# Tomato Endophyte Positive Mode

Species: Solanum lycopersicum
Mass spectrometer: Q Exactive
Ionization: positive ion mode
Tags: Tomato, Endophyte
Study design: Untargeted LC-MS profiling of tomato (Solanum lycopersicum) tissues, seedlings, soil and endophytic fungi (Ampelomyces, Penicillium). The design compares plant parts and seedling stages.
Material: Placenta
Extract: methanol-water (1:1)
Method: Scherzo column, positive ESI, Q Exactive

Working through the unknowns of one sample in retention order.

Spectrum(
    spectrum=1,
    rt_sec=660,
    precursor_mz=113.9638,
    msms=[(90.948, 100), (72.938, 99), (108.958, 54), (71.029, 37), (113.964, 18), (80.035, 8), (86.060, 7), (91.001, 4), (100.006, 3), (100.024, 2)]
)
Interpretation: Reads as iron adduct ion (FeC2H4NO+).

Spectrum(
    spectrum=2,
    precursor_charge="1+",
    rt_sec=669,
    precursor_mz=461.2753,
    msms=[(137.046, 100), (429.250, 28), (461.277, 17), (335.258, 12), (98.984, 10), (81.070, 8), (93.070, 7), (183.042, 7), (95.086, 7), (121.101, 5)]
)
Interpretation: Tentative composition C23H41O9+. This ion alone may not settle the call. Some main peaks are unassigned, so the spectrum may be mixed.

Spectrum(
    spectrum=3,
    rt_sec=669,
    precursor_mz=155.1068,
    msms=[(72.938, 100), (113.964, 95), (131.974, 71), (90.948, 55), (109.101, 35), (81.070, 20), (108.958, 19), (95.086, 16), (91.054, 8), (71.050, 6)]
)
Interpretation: Ion C9H15O2+, likely [M+H]+ of C9H14O2; structure open. Some main peaks are unassigned, so the spectrum may be mixed.

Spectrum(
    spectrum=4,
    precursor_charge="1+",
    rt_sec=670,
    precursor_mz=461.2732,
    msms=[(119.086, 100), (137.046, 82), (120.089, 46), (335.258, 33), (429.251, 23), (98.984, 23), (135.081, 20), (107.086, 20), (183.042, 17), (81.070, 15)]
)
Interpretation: By mass alone: 137.046 C5H5N4O+, 135.081 C9H11O+, 119.086 C9H11+, 107.086 C8H11+, 81.070 C6H9+.

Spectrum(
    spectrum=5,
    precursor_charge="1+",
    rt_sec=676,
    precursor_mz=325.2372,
    msms=[(293.211, 100, "C18H29O3+ loss of CH4O"), (151.112, 42, "C10H15O+"), (71.086, 42, "C5H11+"), (275.201, 42, "C18H27O2+ loss of CH6O2"), (95.086, 40, "C7H11+"), (109.101, 40, "C8H13+"), (139.112, 38, "C9H15O+"), (81.070, 32, "C6H9+"), (99.081, 31, "C6H11O+"), (93.070, 31, "C7H9+")]
)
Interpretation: Tentatively the lipid FA 18:3;O2 methyl ester (C19H32O4, [M+H]+).

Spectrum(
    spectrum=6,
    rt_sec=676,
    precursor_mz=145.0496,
    msms=[(121.966, 100), (99.044, 61, "C5H7O2+ loss of CH2O2"), (71.050, 15, "C4H7O+ loss of C2H2O3"), (127.039, 15, "C6H7O3+ loss of H2O"), (145.050, 12, "C6H9O4+ (precursor)"), (85.029, 11, "C4H5O2+ loss of C2H4O2"), (103.956, 8), (81.034, 6, "C5H5O+ loss of CH2O2 + H2O"), (100.076, 5), (117.070, 5)]
)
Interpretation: The ion is C6H9O4+.

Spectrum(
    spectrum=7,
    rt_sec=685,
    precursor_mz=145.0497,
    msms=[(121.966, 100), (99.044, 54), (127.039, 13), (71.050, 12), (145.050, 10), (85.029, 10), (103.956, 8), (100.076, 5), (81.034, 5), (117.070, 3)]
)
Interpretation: The ion is C6H9O4+. Some main peaks are unassigned, so the spectrum may be mixed.

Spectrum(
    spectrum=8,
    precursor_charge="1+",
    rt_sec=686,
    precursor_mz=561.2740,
    msms=[(81.070, 100, "C6H9+"), (561.274, 94, "C27H45O10S+ (precursor)"), (95.086, 93, "C7H11+"), (109.029, 89, "C6H5O2+"), (111.044, 78, "C6H7O2+"), (109.101, 68, "C8H13+"), (93.070, 63, "C7H9+"), (73.029, 53, "C3H5O2+"), (121.101, 51, "C9H13+"), (335.259, 50, "C21H35O3+")]
)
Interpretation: Tentative composition C27H45O10S+.

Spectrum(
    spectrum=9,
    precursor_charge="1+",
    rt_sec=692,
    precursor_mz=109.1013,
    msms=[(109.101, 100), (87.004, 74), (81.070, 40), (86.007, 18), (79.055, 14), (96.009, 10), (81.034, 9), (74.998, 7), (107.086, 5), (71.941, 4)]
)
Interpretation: The ion is C8H13+.

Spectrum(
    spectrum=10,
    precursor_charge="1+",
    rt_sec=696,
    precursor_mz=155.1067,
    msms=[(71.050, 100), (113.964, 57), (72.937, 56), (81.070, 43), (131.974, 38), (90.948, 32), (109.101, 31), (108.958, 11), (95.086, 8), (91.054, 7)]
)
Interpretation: Ion C9H15O2+, likely [M+H]+ of C9H14O2; structure open. Some main peaks are unassigned, so the spectrum may be mixed.

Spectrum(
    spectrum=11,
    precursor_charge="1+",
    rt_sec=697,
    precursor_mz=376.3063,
    msms=[(173.117, 100, "C9H17O3+"), (109.101, 69, "C8H13+"), (187.133, 65, "C10H19O3+"), (71.050, 43, "C4H7O+"), (155.107, 34, "C9H15O2+"), (81.070, 28, "C6H9+"), (277.216, 22, "C18H29O2+ loss of C2H13NO3"), (125.096, 21, "C8H13O+"), (203.128, 20, "C10H19O4+"), (97.101, 17, "C7H13+")]
)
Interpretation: Ion C20H42NO5+, likely [M+NH4]+ of C20H38O5; structure open. Class: Fatty Acyls.

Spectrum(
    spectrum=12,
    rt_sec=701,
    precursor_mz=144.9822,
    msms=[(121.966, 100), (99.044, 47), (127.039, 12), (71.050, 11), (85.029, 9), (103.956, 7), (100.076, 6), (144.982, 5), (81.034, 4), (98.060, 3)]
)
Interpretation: Likely inorganic or metal-containing ion. This scan alone may not settle the call.

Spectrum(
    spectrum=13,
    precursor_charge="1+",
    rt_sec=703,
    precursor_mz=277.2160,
    msms=[(137.060, 100, "C8H9O2+"), (277.216, 96, "C18H29O2+ (precursor)"), (93.070, 54, "C7H9+"), (81.070, 49, "C6H9+"), (107.086, 36, "C8H11+"), (79.055, 34, "C6H7+"), (135.117, 30, "C10H15+"), (121.101, 28, "C9H13+"), (95.086, 27, "C7H11+"), (149.133, 17, "C11H17+")]
)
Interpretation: The ion is C18H29O2+. This scan alone may not settle the call.

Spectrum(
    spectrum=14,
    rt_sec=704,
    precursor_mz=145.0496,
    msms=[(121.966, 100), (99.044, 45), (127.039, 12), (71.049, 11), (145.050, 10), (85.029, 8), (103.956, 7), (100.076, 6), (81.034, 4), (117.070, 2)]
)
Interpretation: The ion is C6H9O4+. Some main peaks are unassigned, so the spectrum may be mixed.

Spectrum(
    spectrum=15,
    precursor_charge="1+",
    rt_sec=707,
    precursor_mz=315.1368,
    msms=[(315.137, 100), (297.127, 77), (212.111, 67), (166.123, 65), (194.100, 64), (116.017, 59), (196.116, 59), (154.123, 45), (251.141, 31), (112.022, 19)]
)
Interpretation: Neutral losses: H2O to 297.127. Formula candidates: C14H23N2O4S+ (95% of fragment height). The first would be C14H22N2O4S as [M+H]+. Assuming C14H23N2O4S+: fragments: 297.127 C14H21N2O3S+, 212.111 C11H18NOS+, 196.116 C11H18NS+, 194.100 C11H16NS+, 166.123 C10H16NO+, 154.123 C9H16NO+, 116.017 C4H6NOS+, 112.022 C5H6NS+.
